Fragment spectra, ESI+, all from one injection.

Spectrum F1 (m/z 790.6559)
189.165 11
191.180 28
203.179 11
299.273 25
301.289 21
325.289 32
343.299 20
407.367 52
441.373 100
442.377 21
Formula: undetermined. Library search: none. It comes off at 17.2 min.

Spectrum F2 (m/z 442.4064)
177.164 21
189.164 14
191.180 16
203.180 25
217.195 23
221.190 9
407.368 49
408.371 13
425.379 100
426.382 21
Precursor loses NH3 to 425.379, H2O + NH3 to 407.368. Tentative formulas, best first: C30H52NO+ 0.81. If right, neutral C30H51NO, [M+H]+. Under C30H52NO+: main product ions: 425.379 C30H49O+, 407.368 C30H47+, 221.190 C15H25O+, 217.195 C16H25+, 203.180 C15H23+, 191.180 C14H23+, 189.164 C14H21+, 177.164 C13H21+. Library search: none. It comes off at 17.2 min.

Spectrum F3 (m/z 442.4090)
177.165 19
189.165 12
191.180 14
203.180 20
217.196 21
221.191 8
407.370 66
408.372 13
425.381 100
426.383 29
Precursor loses NH3 to 425.381, H2O + NH3 to 407.370. Tentative formulas, best first: C27H56NOS+ 0.22. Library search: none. It comes off at 17.2 min.

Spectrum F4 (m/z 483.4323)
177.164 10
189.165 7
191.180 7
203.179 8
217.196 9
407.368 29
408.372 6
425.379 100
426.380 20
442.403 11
Ion formula probably C32H55N2O+. Confidence 0.55. It comes off at 17.2 min.
Peak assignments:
- 177.164 C13H21+
- 189.165 C14H21+
- 191.180 C14H23+
- 203.179 C15H23+
- 217.196 C16H25+
- 407.368 C30H47+ (C2H8N2O lost)
- 425.379 C30H49O+ (C2H6N2 lost)
- 442.403 C30H52NO+ (C2H3N lost)

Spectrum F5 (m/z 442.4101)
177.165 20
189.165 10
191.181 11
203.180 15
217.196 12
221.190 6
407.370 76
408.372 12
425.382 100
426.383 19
Ion formula probably C31H53O+. The selected precursor is its M+1 isotope peak. It comes off at 17.3 min.

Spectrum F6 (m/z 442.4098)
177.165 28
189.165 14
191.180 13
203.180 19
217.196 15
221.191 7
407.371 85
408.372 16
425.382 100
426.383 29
Precursor loses NH3 to 425.382, H2O + NH3 to 407.371. Formula: undetermined. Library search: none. It comes off at 17.3 min.

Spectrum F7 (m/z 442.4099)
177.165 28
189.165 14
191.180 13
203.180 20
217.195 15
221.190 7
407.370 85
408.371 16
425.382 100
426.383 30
Precursor loses NH3 to 425.382. Formula: undetermined. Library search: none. It comes off at 17.3 min.

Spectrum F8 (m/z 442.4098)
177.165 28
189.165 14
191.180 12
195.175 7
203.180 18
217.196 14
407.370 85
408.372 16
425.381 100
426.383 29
Precursor loses NH3 to 425.381, H2O + NH3 to 407.370. Formula: undetermined. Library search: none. It comes off at 17.3 min.

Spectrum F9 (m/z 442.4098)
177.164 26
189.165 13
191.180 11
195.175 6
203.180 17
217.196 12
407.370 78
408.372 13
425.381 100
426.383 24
Precursor loses NH3 to 425.381. Formula: undetermined. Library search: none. It comes off at 17.3 min.

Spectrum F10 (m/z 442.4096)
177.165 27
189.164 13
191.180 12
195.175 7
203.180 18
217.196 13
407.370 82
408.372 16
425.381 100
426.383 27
Precursor loses NH3 to 425.381. Formula: undetermined. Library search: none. It comes off at 17.3 min.

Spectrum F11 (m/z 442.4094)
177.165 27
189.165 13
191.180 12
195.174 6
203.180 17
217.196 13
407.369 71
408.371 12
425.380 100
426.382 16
Tentative formulas, best first: C27H56NOS+ 0.37. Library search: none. It comes off at 17.3 min.

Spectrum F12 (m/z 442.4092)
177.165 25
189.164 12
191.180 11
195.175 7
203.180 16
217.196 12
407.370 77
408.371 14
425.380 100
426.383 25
Precursor loses NH3 to 425.380. Tentative formulas, best first: C27H56NOS+ 0.23. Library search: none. It comes off at 17.3 min.

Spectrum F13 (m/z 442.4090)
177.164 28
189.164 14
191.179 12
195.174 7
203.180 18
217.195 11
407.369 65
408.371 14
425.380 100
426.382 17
Tentative formulas, best first: C27H56NOS+ 0.42. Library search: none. It comes off at 17.3 min.

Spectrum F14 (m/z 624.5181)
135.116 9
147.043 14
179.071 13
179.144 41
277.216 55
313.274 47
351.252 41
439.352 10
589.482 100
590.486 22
Ion formula probably C37H70NO6+. A better scan would help confirm this. Confidence 0.76. It comes off at 17.3 min.
Peak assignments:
- 147.043 C9H7O2+
- 179.071 C10H11O3+
- 277.216 C18H29O2+
- 313.274 C19H37O3+
- 351.252 C21H35O4+
- 589.482 C37H65O5+ (H2O + NH3 lost)

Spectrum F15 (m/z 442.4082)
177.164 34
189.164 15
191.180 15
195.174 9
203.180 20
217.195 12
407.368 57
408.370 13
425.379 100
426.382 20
Formula: undetermined. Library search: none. It comes off at 17.3 min.

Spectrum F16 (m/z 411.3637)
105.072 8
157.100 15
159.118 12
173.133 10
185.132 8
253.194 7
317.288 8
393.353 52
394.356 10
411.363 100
The ion is C29H47O+. A better scan would help confirm this. Confidence 0.90. It comes off at 17.4 min.
Peak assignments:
- 157.100 C12H13+
- 159.118 C12H15+
- 173.133 C13H17+
- 185.132 C14H17+
- 253.194 C19H25+
- 393.353 C29H45+ (H2O lost)
- 411.363 C29H47O+ (precursor)
Structure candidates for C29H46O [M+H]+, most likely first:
- 0.17 CC1(C)CCC2CCC3(C)C(=CCC4C5(C)CCC(=O)C(C)(C)C5CCC43C)C2C1
- 0.04 CC1CCC2(C)CCC3(C)C(=CCC4C5(C)CCC(=O)C(C)C5CCC43C)C2C1C
- 0.79 other

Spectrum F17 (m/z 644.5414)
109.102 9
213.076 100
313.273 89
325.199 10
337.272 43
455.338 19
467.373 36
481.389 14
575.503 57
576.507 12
By mass alone: 109.102 C8H13+. Formula: undetermined. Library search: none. It comes off at 17.4 min.

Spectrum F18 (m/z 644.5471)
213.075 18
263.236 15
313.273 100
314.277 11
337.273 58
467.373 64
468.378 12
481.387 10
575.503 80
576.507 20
Ion formula probably C37H74NO7+. It comes off at 17.5 min.

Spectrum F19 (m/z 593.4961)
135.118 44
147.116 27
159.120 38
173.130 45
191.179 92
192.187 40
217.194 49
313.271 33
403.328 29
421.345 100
Formula: undetermined. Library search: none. It comes off at 17.5 min.

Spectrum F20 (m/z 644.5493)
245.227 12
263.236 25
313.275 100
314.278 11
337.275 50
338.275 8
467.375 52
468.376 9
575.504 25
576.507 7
Ion formula probably C37H74NO7+. It comes off at 17.6 min.
Peak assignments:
- 245.227 C18H29+
- 263.236 C18H31O+
- 313.275 C19H37O3+
- 337.275 C21H37O3+

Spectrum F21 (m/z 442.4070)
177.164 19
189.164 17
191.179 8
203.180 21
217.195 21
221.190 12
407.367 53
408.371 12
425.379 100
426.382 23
C30H52NO+; most likely C30H48O as [M+NH4]+. No structure assigned. A better scan would help confirm this. Confidence 0.80. It comes off at 17.6 min.
Peak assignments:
- 177.164 C13H21+
- 189.164 C14H21+
- 191.179 C14H23+
- 203.180 C15H23+
- 217.195 C16H25+
- 221.190 C15H25O+
- 407.367 C30H47+ (H2O + NH3 lost)
- 425.379 C30H49O+ (NH3 lost)

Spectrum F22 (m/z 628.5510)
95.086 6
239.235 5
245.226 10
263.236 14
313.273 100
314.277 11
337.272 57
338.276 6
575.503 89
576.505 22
Ion formula probably C37H74NO6+. It comes off at 17.7 min.
Peak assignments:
- 95.086 C7H11+
- 245.226 C18H29+
- 263.236 C18H31O+
- 313.273 C19H37O3+
- 337.272 C21H37O3+
- 575.503 C37H67O4+ (2 H2O + NH3 lost)

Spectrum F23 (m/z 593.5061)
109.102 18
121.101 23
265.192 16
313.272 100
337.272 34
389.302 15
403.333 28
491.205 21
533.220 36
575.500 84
By mass alone: 109.102 C8H13+. Formula: undetermined. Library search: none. It comes off at 17.7 min.

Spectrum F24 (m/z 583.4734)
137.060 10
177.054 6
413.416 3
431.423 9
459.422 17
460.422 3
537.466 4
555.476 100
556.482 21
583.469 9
Ion formula probably C38H63O4+. Confidence 0.72. It comes off at 17.8 min.
Peak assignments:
- 137.060 C8H9O2+
- 177.054 C10H9O3+
- 431.423 C30H55O+
- 459.422 C31H55O2+
- 537.466 C37H61O2+ (CH2O2 lost)
- 555.476 C37H63O3+ (CO lost)
- 583.469 C38H63O4+ (precursor)

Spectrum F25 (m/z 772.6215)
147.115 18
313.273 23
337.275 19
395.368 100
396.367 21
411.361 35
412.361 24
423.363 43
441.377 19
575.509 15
Formula: undetermined. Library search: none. It comes off at 17.8 min.

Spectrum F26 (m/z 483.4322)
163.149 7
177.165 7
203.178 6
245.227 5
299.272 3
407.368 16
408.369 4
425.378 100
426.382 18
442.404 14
Ion formula probably C32H55N2O+. Confidence 0.55. It comes off at 17.8 min.
Peak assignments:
- 245.227 C18H29+
- 407.368 C30H47+ (C2H8N2O lost)
- 425.378 C30H49O+ (C2H6N2 lost)
- 442.404 C30H52NO+ (C2H3N lost)

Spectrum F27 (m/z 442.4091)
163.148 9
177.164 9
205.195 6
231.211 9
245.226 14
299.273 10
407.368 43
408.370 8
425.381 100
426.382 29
Precursor loses NH3 to 425.381. Formula: undetermined. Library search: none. It comes off at 17.8 min.

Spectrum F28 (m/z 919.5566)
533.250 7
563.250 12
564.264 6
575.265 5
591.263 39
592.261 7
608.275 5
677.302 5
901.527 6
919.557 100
Formula: undetermined. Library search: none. It comes off at 17.9 min.

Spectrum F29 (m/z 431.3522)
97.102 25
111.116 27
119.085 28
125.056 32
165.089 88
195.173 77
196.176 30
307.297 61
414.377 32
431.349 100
By mass alone: 119.085 C9H11+, 97.102 C7H13+. Formula: undetermined. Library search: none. It comes off at 17.9 min.

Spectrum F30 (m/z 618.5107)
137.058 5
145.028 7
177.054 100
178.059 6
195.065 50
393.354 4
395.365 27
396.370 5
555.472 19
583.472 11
Ion formula probably C38H68NO5+. Confidence 0.82. It comes off at 17.9 min.
Peak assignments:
- 145.028 C9H5O2+
- 177.054 C10H9O3+
- 195.065 C10H11O4+
- 395.365 C29H47+
- 583.472 C38H63O4+ (H2O + NH3 lost)

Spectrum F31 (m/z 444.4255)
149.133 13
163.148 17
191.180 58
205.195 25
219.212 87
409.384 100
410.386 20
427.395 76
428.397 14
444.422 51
Formula: undetermined. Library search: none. It comes off at 17.9 min.

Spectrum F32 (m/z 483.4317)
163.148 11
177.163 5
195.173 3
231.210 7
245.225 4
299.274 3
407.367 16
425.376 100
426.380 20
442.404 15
Ion formula probably C32H55N2O+. Confidence 0.55. It comes off at 18.0 min.
Peak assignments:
- 177.163 C13H21+
- 231.210 C17H27+
- 407.367 C30H47+ (C2H8N2O lost)
- 425.376 C30H49O+ (C2H6N2 lost)
- 442.404 C30H52NO+ (C2H3N lost)

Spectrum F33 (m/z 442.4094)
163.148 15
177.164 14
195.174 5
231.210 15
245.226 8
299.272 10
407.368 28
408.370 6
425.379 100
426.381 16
Tentative formulas, best first: C27H56NOS+ 0.17. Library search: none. It comes off at 18.0 min.

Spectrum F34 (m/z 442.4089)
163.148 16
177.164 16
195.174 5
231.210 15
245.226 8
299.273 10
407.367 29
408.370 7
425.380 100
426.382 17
Tentative formulas, best first: C27H56NOS+ 0.21. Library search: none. It comes off at 18.1 min.

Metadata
Source given for the study: eudicotyledons
Acquired on: Maxis II q-TOF
Preparation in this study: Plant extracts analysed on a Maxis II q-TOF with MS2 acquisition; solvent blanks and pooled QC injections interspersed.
Data set: Various plant parts
Tags: Euphorbia, LC-MS
